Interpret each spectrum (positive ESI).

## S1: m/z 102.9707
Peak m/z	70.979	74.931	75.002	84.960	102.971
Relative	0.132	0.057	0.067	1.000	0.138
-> Likely inorganic or metal-containing ion. RT = 324 s

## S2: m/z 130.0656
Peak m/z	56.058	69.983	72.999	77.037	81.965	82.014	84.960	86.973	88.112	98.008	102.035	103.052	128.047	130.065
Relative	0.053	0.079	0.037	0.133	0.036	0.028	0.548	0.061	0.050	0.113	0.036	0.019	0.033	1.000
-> Composition C9H8N+; not identified further. A better scan would help confirm this. RT = 332 s

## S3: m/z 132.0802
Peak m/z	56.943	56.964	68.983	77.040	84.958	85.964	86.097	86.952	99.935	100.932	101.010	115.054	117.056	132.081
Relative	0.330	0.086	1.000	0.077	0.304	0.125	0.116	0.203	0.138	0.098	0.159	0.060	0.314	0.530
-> Composition C9H10N+; not identified further. Much of the strong signal is not assigned to this ion. RT = 333 s

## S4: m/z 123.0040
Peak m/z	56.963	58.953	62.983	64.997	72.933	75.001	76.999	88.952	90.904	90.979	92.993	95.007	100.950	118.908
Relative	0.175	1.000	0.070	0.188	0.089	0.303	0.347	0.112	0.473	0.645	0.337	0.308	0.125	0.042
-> Neutral losses: CH2O to 92.993, CH2O2 to 76.999, CH4S to 75.001. RT = 334 s

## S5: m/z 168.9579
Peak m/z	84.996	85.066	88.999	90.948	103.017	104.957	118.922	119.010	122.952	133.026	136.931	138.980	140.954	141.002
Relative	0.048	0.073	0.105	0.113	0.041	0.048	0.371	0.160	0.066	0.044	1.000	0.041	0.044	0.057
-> Likely inorganic or metal-containing ion. RT = 334 s

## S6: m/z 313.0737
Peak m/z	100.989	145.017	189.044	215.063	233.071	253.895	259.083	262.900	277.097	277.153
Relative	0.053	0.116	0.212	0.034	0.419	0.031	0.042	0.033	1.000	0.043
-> Neutral losses: HCl to 277.097. Formula candidates: C17H14ClN2O2+, score 0.10. RT = 335 s

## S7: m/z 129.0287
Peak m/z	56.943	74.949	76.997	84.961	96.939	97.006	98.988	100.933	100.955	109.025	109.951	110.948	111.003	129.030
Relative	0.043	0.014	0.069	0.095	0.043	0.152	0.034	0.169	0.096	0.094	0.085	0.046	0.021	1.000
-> Likely inorganic or metal-containing ion. RT = 338 s

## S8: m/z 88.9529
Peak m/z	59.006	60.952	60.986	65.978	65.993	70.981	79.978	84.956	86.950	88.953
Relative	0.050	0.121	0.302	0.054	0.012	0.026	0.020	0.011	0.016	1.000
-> Likely inorganic or metal-containing ion. RT = 338 s

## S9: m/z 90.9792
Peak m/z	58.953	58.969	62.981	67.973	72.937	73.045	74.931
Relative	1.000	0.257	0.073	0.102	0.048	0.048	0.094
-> Likely inorganic or metal-containing ion. RT = 338 s

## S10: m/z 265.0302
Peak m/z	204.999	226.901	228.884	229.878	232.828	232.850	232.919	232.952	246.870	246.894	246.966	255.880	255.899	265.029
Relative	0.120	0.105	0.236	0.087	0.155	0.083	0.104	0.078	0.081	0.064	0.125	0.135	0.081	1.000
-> Likely inorganic or metal-containing ion. RT = 339 s

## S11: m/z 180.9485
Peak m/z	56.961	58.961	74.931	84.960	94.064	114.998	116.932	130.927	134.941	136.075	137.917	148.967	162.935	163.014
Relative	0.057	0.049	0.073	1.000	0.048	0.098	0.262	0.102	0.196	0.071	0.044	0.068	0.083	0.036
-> Likely inorganic or metal-containing ion. RT = 340 s

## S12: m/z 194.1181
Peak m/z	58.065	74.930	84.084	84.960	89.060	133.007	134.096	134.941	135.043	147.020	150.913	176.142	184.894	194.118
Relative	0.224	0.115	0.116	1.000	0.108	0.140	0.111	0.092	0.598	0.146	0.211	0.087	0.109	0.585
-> Likely formula C11H15NO2 ([M+H]+, ion C11H16NO2+). Much of the strong signal is not assigned to this ion. RT = 344 s

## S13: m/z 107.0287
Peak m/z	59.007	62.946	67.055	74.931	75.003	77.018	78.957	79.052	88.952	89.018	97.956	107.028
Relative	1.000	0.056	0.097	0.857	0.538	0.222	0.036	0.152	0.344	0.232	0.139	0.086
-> Neutral losses: H2O to 89.018, CH2O to 77.018, CH4O to 75.003. RT = 345 s

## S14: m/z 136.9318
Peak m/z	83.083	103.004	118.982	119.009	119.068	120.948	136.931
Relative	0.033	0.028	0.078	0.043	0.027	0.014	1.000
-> Likely inorganic or metal-containing ion. A better scan would help confirm this. RT = 346 s

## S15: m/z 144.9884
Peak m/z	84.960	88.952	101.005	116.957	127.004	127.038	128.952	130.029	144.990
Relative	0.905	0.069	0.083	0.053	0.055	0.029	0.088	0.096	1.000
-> Likely inorganic or metal-containing ion. RT = 348 s

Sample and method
Organism or sample type: Mus musculus
Instrument: 6545 Q-TOF LC/MS
Study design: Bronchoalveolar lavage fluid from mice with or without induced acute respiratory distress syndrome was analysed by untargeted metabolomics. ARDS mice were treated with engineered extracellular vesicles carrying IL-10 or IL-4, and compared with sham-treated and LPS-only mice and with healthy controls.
Run details: health: healthy; extract: chloroform-methanol-water (1:3:1); material: bronchoalveolar lavage fluid; latitude and longitude as deposited: 40.00 N, 83.02 W; treatment: untreated control
Data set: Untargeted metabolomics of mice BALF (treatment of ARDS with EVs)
Keywords: BALF, Mouse, ARDS, Lung inflammation, Extracellular vesicles
